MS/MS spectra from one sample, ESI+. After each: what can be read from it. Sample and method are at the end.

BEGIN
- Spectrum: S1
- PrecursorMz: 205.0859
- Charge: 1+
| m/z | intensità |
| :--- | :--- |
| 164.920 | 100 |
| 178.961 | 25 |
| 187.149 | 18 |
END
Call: Likely inorganic or metal-containing ion. A better scan would help confirm this. tR 3.5 min.

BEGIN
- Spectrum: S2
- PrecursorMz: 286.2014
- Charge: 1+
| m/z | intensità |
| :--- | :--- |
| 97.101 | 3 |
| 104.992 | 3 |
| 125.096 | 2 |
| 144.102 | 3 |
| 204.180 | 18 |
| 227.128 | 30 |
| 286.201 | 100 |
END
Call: Neutral losses: C3H9N to 227.128. By mass alone: 144.102 C7H14NO2+, 125.096 C8H13O+, 97.101 C7H13+. tR 2.8 min.

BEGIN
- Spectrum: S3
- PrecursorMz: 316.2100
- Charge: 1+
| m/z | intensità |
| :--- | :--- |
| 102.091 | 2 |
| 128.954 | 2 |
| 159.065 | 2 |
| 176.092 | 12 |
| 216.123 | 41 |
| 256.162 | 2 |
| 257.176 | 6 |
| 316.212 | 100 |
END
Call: Ion C16H30NO5+, likely [M+H]+ of C16H29NO5; structure open. tR 3.2 min.
Chance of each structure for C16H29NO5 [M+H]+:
  37% COC(=O)CCC(=O)OCCN1C(C)(C)CC(O)CC1(C)C
  17% C=C(CC(=O)OC)OOCCN1C(C)(C)CC(O)CC1(C)C
  46% not listed
Assigned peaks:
  102.091 C5H12NO+
  159.065 C7H11O4+ loss of C9H19NO
  176.092 C7H14NO4+ loss of C9H16O
  216.123 C10H18NO4+ loss of C6H12O
  257.176 C14H25O4+ loss of C2H5NO
  316.212 C16H30NO5+ (precursor)

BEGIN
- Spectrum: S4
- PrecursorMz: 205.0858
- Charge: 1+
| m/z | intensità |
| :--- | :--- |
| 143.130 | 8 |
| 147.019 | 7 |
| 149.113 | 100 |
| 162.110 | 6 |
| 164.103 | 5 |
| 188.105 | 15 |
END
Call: Ion formula probably C12H13O3+. A better scan would help confirm this. Some main peaks are unassigned, so the spectrum may be mixed. tR 4.0 min.

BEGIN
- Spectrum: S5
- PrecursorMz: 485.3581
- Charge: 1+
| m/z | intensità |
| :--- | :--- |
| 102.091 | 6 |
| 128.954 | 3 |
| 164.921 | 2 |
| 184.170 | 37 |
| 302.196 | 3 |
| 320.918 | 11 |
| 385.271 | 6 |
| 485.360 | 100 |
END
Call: Ion C26H49N2O6+, likely [M+H]+ of C26H48N2O6; structure open. A better scan would help confirm this. tR 3.6 min.
Chance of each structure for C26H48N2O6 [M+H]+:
  35% CC1(C)CC(OC(=O)CCC(=O)OC2CC(C)(C)N(CCO)C(C)(C)C2)CC(C)(C)N1CCO
  4% CCON1C(C)(C)CC(OC(=O)CCC(=O)OC2CC(C)(C)N(OCC)C(C)(C)C2)CC1(C)C
  61% not listed
Assigned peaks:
  102.091 C5H12NO+
  184.170 C11H22NO+
  302.196 C15H28NO5+ loss of C11H21NO
  385.271 C25H37O3+ loss of CH12N2O3
  485.360 C26H49N2O6+ (precursor)

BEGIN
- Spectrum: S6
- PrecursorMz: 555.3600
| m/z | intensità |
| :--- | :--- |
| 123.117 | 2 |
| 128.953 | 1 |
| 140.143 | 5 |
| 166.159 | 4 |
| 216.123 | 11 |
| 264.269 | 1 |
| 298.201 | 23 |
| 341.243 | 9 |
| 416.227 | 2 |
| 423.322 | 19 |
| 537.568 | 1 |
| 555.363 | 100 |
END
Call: By mass alone: 166.159 C11H20N+, 140.143 C9H18N+, 123.117 C9H15+. Tentative formulas, best first: C27H52N2NaO8+ 0.22. tR 3.5 min.

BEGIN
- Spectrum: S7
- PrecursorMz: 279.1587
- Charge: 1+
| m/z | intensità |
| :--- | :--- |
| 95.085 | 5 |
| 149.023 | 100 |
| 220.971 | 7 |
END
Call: Ion C16H23O4+, likely [M+H]+ of C16H22O4; structure open. Likely class: Benzene and substituted derivatives. tR 3.8 min.
Chance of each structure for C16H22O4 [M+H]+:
  30% Dibutyl phthalate, CCCCOC(=O)c1ccccc1C(=O)OCCCC
  11% Diisobutyl phthalate, CC(C)COC(=O)c1ccccc1C(=O)OCC(C)C
  8% MEHP, CCCCC(CC)COC(=O)c1ccccc1C(=O)O
  5% Octyl hydrogen phthalate, CCCCCCCCOC(=O)c1ccccc1C(=O)O
  46% not listed
Assigned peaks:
  95.085 C7H11+ loss of C9H12O4
  149.023 C8H5O3+ loss of C8H18O

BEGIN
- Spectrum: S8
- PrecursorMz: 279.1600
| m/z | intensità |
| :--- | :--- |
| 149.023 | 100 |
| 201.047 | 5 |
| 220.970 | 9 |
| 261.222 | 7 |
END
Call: Ion C16H23O4+, likely [M+H]+ of C16H22O4; structure open. Likely class: Benzene and substituted derivatives. tR 3.6 min.
Chance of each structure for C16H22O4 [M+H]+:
  30% Dibutyl phthalate, CCCCOC(=O)c1ccccc1C(=O)OCCCC
  8% Diisobutyl phthalate, CC(C)COC(=O)c1ccccc1C(=O)OCC(C)C
  5% MEHP, CCCCC(CC)COC(=O)c1ccccc1C(=O)O
  5% Octyl hydrogen phthalate, CCCCCCCCOC(=O)c1ccccc1C(=O)O
  52% not listed
Assigned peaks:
  149.023 C8H5O3+ loss of C8H18O

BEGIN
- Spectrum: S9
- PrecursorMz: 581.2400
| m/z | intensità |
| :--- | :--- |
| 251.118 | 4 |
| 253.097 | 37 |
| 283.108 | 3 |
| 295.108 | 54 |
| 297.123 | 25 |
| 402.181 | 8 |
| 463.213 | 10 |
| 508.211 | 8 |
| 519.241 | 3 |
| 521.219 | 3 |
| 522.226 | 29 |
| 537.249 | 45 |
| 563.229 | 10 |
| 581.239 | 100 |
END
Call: Ion C33H33N4O6+, likely [M+H]+ of C33H32N4O6; structure open. tR 2.4 min.
Assigned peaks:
  251.118 C16H15N2O+
  253.097 C15H13N2O2+
  283.108 C16H15N2O3+
  295.108 C17H15N2O3+
  297.123 C17H17N2O3+
  402.181 C24H24N3O3+ loss of C9H9NO3
  508.211 C32H30NO5+ loss of CH3N3O
  519.241 C32H31N4O3+ loss of CH2O3
  521.219 C31H29N4O4+ loss of C2H4O2
  537.249 C32H33N4O4+ loss of CO2
  563.229 C33H31N4O5+ loss of H2O
  581.239 C33H33N4O6+ (precursor)

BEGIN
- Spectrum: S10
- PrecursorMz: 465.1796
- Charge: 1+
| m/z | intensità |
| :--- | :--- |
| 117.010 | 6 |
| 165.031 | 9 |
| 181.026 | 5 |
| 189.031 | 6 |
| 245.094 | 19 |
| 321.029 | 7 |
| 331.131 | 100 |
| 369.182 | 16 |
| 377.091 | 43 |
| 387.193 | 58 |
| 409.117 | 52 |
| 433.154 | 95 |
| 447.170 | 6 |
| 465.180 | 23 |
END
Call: Neutral losses: CH4O to 433.154, C4H8 to 409.117. Tentative formulas, best first: C20H35O8P2+ 0.52. If right, neutral C20H34O8P2, [M+H]+. Under C20H35O8P2+: fragment formulas: 447.170 C20H33O7P2+, 433.154 C19H31O7P2+, 409.117 C16H27O8P2+, 377.091 C15H23O7P2+, 369.182 C19H30O5P+, 321.029 C11H15O7P2+, 245.094 C11H18O4P+, 189.031 C7H10O4P+, 181.026 C5H10O5P+, 165.031 C5H10O4P+. tR 4.3 min.

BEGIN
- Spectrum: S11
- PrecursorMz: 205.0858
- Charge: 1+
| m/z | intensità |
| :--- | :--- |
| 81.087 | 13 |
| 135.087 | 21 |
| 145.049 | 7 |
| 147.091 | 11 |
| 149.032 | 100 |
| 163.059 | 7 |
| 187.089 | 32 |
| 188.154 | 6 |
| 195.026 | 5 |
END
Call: Ion formula probably C12H13O3+. A better scan would help confirm this. Some main peaks are unassigned, so the spectrum may be mixed. tR 3.3 min.

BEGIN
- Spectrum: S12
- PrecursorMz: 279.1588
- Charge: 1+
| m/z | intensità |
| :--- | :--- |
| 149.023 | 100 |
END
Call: Ion C16H23O4+, likely [M+H]+ of C16H22O4; structure open. Likely class: Benzene and substituted derivatives. tR 2.6 min.
Chance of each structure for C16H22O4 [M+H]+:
  27% Diisobutyl phthalate, CC(C)COC(=O)c1ccccc1C(=O)OCC(C)C
  8% Dibutyl phthalate, CCCCOC(=O)c1ccccc1C(=O)OCCCC
  6% Octyl hydrogen phthalate, CCCCCCCCOC(=O)c1ccccc1C(=O)O
  59% not listed
Assigned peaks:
  149.023 C8H5O3+ loss of C8H18O

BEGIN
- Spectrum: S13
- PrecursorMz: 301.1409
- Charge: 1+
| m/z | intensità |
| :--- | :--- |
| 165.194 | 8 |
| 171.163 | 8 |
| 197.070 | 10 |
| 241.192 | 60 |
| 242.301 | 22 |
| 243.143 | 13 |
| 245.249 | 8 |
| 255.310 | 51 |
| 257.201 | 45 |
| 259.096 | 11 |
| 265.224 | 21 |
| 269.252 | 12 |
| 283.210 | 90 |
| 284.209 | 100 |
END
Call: Ion formula probably C16H22NaO4+. This ion alone may not settle the call. Some main peaks are unassigned, so the spectrum may be mixed. tR 2.9 min.

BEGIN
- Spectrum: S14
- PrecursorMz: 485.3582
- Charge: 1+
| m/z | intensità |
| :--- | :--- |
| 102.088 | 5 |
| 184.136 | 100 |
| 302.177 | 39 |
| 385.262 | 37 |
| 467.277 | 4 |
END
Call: Ion formula probably C26H49N2O6+. A better scan would help confirm this. Some main peaks are unassigned, so the spectrum may be mixed. tR 3.4 min.

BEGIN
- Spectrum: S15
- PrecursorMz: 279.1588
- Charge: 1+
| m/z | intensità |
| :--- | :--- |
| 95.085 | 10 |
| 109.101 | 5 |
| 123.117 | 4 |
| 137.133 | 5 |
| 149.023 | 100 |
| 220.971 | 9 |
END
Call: Ion C16H23O4+, likely [M+H]+ of C16H22O4; structure open. Likely class: Benzene and substituted derivatives. A better scan would help confirm this. tR 4.4 min.
Chance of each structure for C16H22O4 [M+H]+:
  25% Dibutyl phthalate, CCCCOC(=O)c1ccccc1C(=O)OCCCC
  5% Octyl hydrogen phthalate, CCCCCCCCOC(=O)c1ccccc1C(=O)O
  4% Diisobutyl phthalate, CC(C)COC(=O)c1ccccc1C(=O)OCC(C)C
  66% not listed
Assigned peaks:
  95.085 C7H11+ loss of C9H12O4
  109.101 C8H13+ loss of C8H10O4
  123.117 C9H15+ loss of C7H8O4
  137.133 C10H17+ loss of C6H6O4
  149.023 C8H5O3+ loss of C8H18O

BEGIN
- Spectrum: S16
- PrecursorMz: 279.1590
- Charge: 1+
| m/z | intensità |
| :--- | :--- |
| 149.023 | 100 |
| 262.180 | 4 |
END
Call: Ion C16H23O4+, likely [M+H]+ of C16H22O4; structure open. Likely class: Benzene and substituted derivatives. A better scan would help confirm this. tR 3.1 min.
Chance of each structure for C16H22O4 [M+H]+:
  25% Dibutyl phthalate, CCCCOC(=O)c1ccccc1C(=O)OCCCC
  6% Diisobutyl phthalate, CC(C)COC(=O)c1ccccc1C(=O)OCC(C)C
  6% Octyl hydrogen phthalate, CCCCCCCCOC(=O)c1ccccc1C(=O)O
  63% not listed
Assigned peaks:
  149.023 C8H5O3+ loss of C8H18O

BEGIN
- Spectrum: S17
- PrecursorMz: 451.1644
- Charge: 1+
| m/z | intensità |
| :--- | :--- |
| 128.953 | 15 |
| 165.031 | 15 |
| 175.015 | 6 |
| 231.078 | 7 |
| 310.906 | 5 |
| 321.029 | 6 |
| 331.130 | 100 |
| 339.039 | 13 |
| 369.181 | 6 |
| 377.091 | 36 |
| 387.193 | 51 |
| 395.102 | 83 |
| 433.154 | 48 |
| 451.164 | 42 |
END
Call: Neutral losses: H2O to 433.154, C4H8 to 395.102. tR 3.4 min.

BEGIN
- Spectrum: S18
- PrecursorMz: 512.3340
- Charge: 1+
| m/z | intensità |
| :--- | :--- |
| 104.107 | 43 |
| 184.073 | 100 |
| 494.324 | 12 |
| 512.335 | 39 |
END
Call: Tentatively the lipid LPC 16:0;O (C24H50NO8P, [M+H]+). tR 3.7 min.
Assigned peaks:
  104.107 C5H14NO+
  184.073 C5H15NO4P+
  494.324 C24H49NO7P+ loss of H2O
  512.335 C24H51NO8P+ (precursor)

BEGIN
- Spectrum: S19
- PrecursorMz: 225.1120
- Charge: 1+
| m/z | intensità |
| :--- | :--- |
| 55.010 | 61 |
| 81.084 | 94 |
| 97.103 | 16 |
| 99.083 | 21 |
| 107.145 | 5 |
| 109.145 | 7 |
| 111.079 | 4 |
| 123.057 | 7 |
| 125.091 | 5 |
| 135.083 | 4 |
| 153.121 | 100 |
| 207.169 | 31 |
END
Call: Ion formula probably C12H17O4+. A better scan would help confirm this. Some main peaks are unassigned, so the spectrum may be mixed. tR 3.7 min.

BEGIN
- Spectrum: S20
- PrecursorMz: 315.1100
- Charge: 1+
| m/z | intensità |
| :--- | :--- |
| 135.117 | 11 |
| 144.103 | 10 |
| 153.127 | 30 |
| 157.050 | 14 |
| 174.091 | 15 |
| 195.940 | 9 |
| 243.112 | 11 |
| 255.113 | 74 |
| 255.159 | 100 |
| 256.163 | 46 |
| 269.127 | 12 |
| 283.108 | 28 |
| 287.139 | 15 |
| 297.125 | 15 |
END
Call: Neutral losses: C2H8NO4P to 174.091. By mass alone: 153.127 C10H17O+, 144.103 C7H14NO2+, 135.117 C10H15+. tR 3.0 min.

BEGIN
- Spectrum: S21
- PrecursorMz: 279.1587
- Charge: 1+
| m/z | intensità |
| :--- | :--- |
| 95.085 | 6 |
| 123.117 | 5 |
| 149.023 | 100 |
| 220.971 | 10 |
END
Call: Ion C16H23O4+, likely [M+H]+ of C16H22O4; structure open. tR 4.2 min.
Chance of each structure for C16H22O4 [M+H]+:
  30% Dibutyl phthalate, CCCCOC(=O)c1ccccc1C(=O)OCCCC
  11% Diisobutyl phthalate, CC(C)COC(=O)c1ccccc1C(=O)OCC(C)C
  8% MEHP, CCCCC(CC)COC(=O)c1ccccc1C(=O)O
  5% Octyl hydrogen phthalate, CCCCCCCCOC(=O)c1ccccc1C(=O)O
  46% not listed
Assigned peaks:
  95.085 C7H11+ loss of C9H12O4
  123.117 C9H15+ loss of C7H8O4
  149.023 C8H5O3+ loss of C8H18O

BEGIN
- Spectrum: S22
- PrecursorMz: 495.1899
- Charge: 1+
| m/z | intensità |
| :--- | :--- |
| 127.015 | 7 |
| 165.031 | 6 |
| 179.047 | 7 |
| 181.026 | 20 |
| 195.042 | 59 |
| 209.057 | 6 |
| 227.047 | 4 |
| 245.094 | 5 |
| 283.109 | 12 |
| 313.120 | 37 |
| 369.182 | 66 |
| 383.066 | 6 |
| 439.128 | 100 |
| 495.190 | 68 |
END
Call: Neutral losses: C4H8 to 439.128. Tentative formulas, best first: C21H37O9P2+ 0.77. If right, neutral C21H36O9P2, [M+H]+. Under C21H37O9P2+: main product ions: 439.128 C17H29O9P2+, 383.066 C13H21O9P2+, 369.182 C19H30O5P+, 313.120 C15H22O5P+, 283.109 C14H20O4P+, 245.094 C11H18O4P+, 227.047 C10H12O4P+, 209.057 C7H14O5P+, 195.042 C6H12O5P+, 181.026 C5H10O5P+, 179.047 C6H12O4P+, 165.031 C5H10O4P+, 127.015 C2H8O4P+. tR 4.5 min.

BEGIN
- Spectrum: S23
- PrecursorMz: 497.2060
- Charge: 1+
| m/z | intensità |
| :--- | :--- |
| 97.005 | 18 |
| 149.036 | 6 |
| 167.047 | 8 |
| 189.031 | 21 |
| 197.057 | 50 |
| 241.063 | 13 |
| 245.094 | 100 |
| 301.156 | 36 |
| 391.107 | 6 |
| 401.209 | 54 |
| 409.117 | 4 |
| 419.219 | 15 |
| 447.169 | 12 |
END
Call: Ion formula probably C21H39O9P2+. tR 4.3 min.
Assigned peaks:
  97.005 CH6O3P+
  149.036 C5H10O3P+
  167.047 C5H12O4P+
  189.031 C7H10O4P+
  197.057 C6H14O5P+
  241.063 C11H14O4P+
  245.094 C11H18O4P+
  301.156 C15H26O4P+ loss of C6H13O5P
  401.209 C20H34O6P+ loss of CH5O3P
  409.117 C16H27O8P2+ loss of C5H12O
  447.169 C20H33O7P2+ loss of CH6O2

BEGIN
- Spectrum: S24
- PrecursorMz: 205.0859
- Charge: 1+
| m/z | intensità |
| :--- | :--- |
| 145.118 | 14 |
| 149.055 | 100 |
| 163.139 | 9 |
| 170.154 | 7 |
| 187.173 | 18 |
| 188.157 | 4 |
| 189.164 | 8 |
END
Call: Ion formula probably C12H13O3+. A better scan would help confirm this. Some main peaks are unassigned, so the spectrum may be mixed. tR 3.5 min.

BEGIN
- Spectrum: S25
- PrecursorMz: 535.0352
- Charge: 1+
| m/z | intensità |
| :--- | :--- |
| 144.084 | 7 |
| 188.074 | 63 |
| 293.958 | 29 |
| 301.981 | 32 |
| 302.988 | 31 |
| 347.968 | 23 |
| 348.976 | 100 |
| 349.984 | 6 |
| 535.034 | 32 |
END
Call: Tentative formulas, best first: C14H21N2O16P2+ 0.24. tR 3.2 min.

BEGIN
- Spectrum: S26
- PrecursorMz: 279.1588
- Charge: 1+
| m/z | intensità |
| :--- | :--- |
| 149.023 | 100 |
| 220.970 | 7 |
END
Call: Ion C16H23O4+, likely [M+H]+ of C16H22O4; structure open. Likely class: Benzene and substituted derivatives. tR 3.2 min.
Chance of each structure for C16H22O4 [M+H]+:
  30% Dibutyl phthalate, CCCCOC(=O)c1ccccc1C(=O)OCCCC
  11% Diisobutyl phthalate, CC(C)COC(=O)c1ccccc1C(=O)OCC(C)C
  7% MEHP, CCCCC(CC)COC(=O)c1ccccc1C(=O)O
  5% Octyl hydrogen phthalate, CCCCCCCCOC(=O)c1ccccc1C(=O)O
  47% not listed
Assigned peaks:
  149.023 C8H5O3+ loss of C8H18O

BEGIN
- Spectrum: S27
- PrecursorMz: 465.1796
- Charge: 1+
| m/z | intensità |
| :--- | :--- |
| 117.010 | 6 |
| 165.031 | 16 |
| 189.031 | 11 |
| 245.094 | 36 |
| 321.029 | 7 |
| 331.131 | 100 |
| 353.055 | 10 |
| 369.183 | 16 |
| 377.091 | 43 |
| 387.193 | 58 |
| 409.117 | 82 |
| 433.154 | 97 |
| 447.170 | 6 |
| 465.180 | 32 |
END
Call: Neutral losses: CH4O to 433.154, C4H8 to 409.117. Tentative formulas, best first: C20H35O8P2+ 0.53. If right, neutral C20H34O8P2, [M+H]+. Under C20H35O8P2+: fragments: 447.170 C20H33O7P2+, 433.154 C19H31O7P2+, 409.117 C16H27O8P2+, 377.091 C15H23O7P2+, 369.183 C19H30O5P+, 353.055 C12H19O8P2+, 321.029 C11H15O7P2+, 245.094 C11H18O4P+, 189.031 C7H10O4P+, 165.031 C5H10O4P+. tR 4.2 min.

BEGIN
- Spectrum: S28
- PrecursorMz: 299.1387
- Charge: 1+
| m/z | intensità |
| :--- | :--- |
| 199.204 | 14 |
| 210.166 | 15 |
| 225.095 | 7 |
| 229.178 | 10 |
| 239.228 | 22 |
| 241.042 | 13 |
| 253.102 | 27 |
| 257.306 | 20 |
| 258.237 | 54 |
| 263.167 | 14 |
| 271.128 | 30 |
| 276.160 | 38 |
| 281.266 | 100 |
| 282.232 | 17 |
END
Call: Ion formula probably C17H19N2O3+. A better scan would help confirm this. Some main peaks are unassigned, so the spectrum may be mixed. tR 3.1 min.

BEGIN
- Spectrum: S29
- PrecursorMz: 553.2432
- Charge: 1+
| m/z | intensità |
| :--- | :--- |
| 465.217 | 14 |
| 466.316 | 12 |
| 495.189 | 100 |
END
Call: Ion formula probably C32H33N4O5+. tR 4.6 min.
Chance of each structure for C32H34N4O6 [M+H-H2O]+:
  30% Naldemedine, CC(C)(NC(=O)C1=C(O)C2Oc3c(O)ccc4c3C23CCN(CC2CC2)C(C4)C3(O)C1)c1nc(-c2ccccc2)no1
  70% not listed
Assigned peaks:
  465.217 C30H29N2O3+ loss of C2H4N2O2
  495.189 C30H27N2O5+ loss of C2H6N2

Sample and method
Organism or sample type: Homo sapiens
Instrument: LTQ Velos ETD
Study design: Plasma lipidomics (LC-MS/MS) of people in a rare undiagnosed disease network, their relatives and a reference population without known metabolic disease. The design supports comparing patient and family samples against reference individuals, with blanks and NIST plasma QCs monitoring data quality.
Sample metadata: material: blood plasma; clinical group: undiagnosed disease network participant (proband or relative); method: LC-MS/MS lipidomics positive mode
Title: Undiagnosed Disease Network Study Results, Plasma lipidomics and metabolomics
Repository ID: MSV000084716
